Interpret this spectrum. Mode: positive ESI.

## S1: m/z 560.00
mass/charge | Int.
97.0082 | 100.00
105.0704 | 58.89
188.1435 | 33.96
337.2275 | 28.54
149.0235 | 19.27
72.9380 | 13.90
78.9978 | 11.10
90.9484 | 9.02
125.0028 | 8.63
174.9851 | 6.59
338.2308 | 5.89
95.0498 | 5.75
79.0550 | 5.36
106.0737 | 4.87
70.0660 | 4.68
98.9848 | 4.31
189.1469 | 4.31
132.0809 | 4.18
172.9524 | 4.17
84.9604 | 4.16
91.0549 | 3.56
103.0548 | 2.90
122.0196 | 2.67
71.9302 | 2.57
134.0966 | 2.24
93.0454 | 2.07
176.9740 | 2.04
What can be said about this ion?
Likely inorganic or metal-containing ion. A better scan would help confirm this. It comes off at 16.2 min.

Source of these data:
Instrument: Q Exactive
Study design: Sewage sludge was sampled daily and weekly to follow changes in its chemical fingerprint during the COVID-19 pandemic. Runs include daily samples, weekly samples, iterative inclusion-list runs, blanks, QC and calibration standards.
Run type: standard
Project: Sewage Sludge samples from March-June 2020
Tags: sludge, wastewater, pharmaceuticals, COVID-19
